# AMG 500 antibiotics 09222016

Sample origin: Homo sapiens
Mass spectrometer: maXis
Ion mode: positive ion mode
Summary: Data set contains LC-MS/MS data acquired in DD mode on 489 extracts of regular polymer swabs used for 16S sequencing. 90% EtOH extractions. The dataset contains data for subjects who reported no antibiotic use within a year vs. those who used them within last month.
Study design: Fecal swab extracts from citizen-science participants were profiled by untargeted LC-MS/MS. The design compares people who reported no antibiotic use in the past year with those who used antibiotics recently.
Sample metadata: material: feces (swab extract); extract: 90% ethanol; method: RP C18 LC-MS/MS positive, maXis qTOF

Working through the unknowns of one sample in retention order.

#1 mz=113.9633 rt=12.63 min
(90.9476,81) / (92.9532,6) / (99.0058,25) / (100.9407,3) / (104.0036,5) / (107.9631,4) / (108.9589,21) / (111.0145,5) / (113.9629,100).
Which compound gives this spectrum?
Likely inorganic or metal-containing ion. Estimated probability 0.80.

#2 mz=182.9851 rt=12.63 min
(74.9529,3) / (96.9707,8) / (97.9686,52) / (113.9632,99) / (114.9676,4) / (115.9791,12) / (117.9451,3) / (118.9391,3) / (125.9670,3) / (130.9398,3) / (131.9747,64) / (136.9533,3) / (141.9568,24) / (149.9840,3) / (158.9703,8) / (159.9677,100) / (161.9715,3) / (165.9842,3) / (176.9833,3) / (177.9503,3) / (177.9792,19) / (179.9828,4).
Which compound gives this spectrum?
Likely inorganic or metal-containing ion. Estimated probability 0.80.

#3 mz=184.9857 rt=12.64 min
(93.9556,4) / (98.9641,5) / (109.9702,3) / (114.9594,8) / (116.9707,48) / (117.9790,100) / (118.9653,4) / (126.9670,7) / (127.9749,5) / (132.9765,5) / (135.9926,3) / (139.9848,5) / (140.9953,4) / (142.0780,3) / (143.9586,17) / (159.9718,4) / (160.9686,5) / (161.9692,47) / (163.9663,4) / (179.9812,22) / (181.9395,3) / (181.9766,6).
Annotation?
Likely inorganic or metal-containing ion. Estimated probability 0.80.

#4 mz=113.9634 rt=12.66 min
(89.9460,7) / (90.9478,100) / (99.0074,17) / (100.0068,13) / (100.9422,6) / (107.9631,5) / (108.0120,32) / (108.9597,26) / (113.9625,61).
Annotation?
Likely inorganic or metal-containing ion. Estimated probability 0.80.

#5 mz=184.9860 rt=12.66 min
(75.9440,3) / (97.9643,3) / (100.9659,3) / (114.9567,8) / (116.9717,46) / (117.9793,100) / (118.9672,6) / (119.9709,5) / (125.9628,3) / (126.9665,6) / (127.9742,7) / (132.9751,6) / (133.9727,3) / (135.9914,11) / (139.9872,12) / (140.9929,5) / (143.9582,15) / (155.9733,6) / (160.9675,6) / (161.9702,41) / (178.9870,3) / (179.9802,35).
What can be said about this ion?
Likely inorganic or metal-containing ion. Estimated probability 0.80.

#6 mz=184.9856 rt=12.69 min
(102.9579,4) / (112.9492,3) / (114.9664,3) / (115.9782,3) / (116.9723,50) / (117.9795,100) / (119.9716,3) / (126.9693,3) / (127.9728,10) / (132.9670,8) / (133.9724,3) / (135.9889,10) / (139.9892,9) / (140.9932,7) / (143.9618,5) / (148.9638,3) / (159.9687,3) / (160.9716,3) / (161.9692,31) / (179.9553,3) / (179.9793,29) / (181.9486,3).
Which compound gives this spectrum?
Likely inorganic or metal-containing ion. Estimated probability 0.80.

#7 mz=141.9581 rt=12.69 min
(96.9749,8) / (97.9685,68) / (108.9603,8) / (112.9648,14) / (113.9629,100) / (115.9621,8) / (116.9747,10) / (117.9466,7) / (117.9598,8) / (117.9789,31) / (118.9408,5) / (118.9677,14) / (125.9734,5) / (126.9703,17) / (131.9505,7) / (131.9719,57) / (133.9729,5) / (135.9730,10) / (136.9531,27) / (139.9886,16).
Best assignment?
Likely inorganic or metal-containing ion. Estimated probability 0.80.

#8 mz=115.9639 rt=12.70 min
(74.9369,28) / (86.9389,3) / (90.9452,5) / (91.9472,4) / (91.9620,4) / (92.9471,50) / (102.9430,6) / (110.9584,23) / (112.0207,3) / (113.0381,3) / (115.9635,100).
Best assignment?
Likely inorganic or metal-containing ion. Estimated probability 0.80.

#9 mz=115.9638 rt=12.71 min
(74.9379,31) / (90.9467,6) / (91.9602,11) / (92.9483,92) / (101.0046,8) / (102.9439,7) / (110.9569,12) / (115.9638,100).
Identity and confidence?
Likely inorganic or metal-containing ion. Estimated probability 0.80.

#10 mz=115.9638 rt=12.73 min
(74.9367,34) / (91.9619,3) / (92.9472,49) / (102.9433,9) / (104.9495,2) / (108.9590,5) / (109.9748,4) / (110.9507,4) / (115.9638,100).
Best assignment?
Likely inorganic or metal-containing ion. Estimated probability 0.80.

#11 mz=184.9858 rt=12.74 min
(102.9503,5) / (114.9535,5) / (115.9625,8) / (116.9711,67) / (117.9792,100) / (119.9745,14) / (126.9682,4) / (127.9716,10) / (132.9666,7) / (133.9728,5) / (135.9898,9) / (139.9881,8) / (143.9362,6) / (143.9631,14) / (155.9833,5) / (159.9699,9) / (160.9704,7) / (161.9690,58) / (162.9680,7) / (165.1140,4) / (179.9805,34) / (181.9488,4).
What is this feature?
Likely inorganic or metal-containing ion. Estimated probability 0.80.

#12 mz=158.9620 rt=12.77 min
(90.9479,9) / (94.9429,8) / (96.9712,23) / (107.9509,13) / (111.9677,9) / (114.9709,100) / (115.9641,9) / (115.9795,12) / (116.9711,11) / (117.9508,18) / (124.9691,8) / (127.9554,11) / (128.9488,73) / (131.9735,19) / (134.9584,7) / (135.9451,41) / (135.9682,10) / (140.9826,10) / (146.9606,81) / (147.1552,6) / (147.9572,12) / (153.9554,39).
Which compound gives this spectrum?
Likely inorganic or metal-containing ion. Estimated probability 0.80.

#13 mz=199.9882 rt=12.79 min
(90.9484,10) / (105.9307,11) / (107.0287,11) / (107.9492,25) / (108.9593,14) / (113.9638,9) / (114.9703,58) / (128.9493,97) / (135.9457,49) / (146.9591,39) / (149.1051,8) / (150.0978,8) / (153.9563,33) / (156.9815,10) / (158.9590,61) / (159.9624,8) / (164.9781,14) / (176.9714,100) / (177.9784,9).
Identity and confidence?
Likely inorganic or metal-containing ion. Estimated probability 0.80.

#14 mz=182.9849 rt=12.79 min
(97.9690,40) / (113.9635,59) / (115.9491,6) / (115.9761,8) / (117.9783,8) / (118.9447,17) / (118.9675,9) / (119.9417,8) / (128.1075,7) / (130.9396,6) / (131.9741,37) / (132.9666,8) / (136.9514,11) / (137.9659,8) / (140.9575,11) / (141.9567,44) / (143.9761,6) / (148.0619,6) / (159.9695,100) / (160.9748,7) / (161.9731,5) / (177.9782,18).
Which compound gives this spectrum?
Likely inorganic or metal-containing ion. Estimated probability 0.80.

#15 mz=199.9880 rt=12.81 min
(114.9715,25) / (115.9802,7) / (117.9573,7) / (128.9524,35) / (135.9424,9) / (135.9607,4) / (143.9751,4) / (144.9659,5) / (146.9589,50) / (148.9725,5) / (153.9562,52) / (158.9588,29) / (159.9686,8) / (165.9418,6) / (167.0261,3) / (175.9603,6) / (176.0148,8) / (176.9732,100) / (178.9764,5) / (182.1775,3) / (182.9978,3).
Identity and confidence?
Likely inorganic or metal-containing ion. Estimated probability 0.80.

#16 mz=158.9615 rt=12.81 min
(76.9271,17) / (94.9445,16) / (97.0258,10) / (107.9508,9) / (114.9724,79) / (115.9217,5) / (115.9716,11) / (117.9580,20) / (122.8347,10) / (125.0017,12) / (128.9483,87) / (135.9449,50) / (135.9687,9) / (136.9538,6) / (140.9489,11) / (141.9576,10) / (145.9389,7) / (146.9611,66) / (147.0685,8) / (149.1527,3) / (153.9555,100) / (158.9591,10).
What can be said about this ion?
Likely inorganic or metal-containing ion. Estimated probability 0.80.

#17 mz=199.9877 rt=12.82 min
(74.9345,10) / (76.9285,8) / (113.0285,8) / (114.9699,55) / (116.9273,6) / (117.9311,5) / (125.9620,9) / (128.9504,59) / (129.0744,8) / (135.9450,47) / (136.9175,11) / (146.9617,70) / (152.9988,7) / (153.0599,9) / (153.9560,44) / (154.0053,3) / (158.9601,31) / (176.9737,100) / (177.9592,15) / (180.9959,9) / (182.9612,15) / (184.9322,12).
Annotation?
Likely inorganic or metal-containing ion. Estimated probability 0.80.

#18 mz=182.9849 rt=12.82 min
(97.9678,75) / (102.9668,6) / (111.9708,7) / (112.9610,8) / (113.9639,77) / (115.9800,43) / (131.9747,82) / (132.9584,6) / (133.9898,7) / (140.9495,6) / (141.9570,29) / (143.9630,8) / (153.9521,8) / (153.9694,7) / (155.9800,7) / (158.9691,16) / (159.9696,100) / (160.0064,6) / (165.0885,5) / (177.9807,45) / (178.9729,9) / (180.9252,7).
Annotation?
Likely inorganic or metal-containing ion. Estimated probability 0.80.

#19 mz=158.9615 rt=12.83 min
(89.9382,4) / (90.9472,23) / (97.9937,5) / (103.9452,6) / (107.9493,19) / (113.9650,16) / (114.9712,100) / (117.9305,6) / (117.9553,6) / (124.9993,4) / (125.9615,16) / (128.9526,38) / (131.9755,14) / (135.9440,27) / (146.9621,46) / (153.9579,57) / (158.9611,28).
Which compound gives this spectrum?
Likely inorganic or metal-containing ion. Estimated probability 0.80.

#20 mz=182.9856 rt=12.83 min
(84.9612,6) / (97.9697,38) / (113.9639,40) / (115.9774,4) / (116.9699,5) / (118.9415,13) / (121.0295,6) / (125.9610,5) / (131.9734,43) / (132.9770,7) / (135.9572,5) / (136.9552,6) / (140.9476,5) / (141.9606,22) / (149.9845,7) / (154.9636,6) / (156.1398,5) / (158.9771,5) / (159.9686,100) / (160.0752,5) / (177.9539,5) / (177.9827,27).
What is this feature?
Likely inorganic or metal-containing ion. Estimated probability 0.80.

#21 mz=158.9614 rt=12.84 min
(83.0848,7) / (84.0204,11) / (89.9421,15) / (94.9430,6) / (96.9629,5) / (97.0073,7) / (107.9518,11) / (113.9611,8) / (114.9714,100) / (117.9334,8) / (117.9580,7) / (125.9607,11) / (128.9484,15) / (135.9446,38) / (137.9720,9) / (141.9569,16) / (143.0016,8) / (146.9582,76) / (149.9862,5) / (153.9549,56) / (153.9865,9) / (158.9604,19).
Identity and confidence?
Likely inorganic or metal-containing ion. Estimated probability 0.80.

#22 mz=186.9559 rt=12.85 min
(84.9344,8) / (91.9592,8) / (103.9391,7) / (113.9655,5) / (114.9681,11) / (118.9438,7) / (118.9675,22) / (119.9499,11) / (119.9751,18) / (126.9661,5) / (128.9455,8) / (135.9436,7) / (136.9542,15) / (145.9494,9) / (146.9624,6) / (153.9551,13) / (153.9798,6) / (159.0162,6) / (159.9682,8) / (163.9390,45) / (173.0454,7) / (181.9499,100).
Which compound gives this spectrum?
Likely inorganic or metal-containing ion. Estimated probability 0.80.
